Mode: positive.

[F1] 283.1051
266.0489 46
254.0488 47
211.1082 65 C10H15N2O3+ loss of CN2O2
186.0930 216
175.0957 44
174.0924 497 C9H10N4+•
167.0591 62
159.0690 44
152.0653 50
151.0626 999 C6H7N4O+
150.0787 237 C8H10N2O+•
137.0469 167 C5H5N4O+
110.0361 81 C4H4N3O+
100.0769 182 C5H10NO+
Result: Ion formula C11H15N4O5+; adduct and structure open. A better scan would help confirm this. tR 31 s.

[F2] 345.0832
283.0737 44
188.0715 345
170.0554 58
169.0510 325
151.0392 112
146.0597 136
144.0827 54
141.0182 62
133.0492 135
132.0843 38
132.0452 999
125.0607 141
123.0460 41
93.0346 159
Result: Best ion formula, uncertain: C14H17O10+. A better scan would help confirm this. Much of the strong signal is not assigned to this ion. tR 60 s.

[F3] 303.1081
223.1108 55
143.0719 236 C7H11O3+
141.0188 264 C6H5O4+
137.0622 110
130.0509 136
127.0765 999 C7H11O2+
125.0601 200 C7H9O2+
115.0780 43
113.0233 68 C5H5O3+
109.0654 207 C7H9O+
108.0450 44
100.0224 44
85.0298 191 C4H5O2+
81.0717 96
Result: Best ion formula, uncertain: C13H19O8+. tR 87 s.

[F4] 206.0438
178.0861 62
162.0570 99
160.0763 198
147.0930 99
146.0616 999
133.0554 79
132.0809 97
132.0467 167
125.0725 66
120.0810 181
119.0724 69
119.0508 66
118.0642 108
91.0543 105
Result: Best ion formula, uncertain: C8H9NNaO4+. This ion alone may not settle the call. Much of the strong signal is not assigned to this ion. tR 93 s.

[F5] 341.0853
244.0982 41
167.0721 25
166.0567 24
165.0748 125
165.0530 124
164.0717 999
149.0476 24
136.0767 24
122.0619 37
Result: Ion formula C13H18NaO9+; adduct and structure open. This ion alone may not settle the call. Much of the strong signal is not assigned to this ion. tR 112 s.

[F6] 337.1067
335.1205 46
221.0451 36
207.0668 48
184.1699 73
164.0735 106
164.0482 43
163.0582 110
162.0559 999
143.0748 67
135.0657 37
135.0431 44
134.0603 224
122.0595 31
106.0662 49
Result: Ion formula C15H22KO6+; adduct and structure open. This ion alone may not settle the call. Much of the strong signal is not assigned to this ion. tR 117 s.

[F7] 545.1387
317.1131 249
298.0543 220
289.0305 133
287.1052 143
248.0938 127 C13H14NO4+
231.0453 172
223.0257 139
199.0718 276 C8H11N2O4+
195.0892 632
195.0293 123
178.0004 128
177.0345 231
163.0400 533 C9H7O3+
130.0502 999 C5H8NO3+
Result: Likely formula C21H28N4O9S2 ([M+H]+, ion C21H29N4O9S2+). Class: Carboxylic acids and derivatives. A better scan would help confirm this. tR 136 s.
Possible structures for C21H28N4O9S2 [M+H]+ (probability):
  NC(CSSCC(NC(=O)CCC(NC(=O)Cc1ccccc1)C(=O)O)C(=O)NCC(=O)O)C(=O)O (in silico): 18%
  not listed: 82%

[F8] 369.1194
195.0661 539 C10H11O4+
193.0869 72 C11H13O3+
178.0588 98
177.0558 999 C10H9O3+
161.0608 117 C10H9O2+
153.0561 84 C8H9O3+
149.0607 155 C9H9O2+
145.0296 135 C9H5O2+
141.0191 138 C6H5O4+
133.0650 137 C9H9O+
127.0400 104 C6H7O3+
117.0356 83 C8H5O+
113.0240 81 C5H5O3+
81.0348 319 C5H5O+
Result: Likely 3-O-Feruloylquinic acid, COc1cc(C=CC(=O)OC2CC(O)(C(=O)O)CC(O)C2O)ccc1O or a close isomer (C17H20O9, [M+H]+). tR 159 s.
Possible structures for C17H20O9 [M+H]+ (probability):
  3-O-Feruloylquinic acid, COc1cc(C=CC(=O)OC2CC(O)(C(=O)O)CC(O)C2O)ccc1O: 48%
  COc1ccc(C=CC(=O)OC2CC(O)(C(=O)O)CC(O)C2O)cc1O: 10%
  COc1ccc(C=CC(=O)OC2C(O)CC(O)(C(=O)O)CC2O)cc1O: 8%
  4-Feruloylquinic acid, COc1cc(C=CC(=O)OC2C(O)CC(O)(C(=O)O)CC2O)ccc1O: 3%
  not listed: 31%

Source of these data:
Species: Homo sapiens
Instrument: maXis
Study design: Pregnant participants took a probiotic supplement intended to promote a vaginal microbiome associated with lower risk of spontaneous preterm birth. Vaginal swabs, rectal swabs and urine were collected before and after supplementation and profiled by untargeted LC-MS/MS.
Sample: material: urine; clinical group: pregnant; method: C18 RP-UHPLC, positive, Bruker maXis Impact; treatment: after probiotic supplement
Project: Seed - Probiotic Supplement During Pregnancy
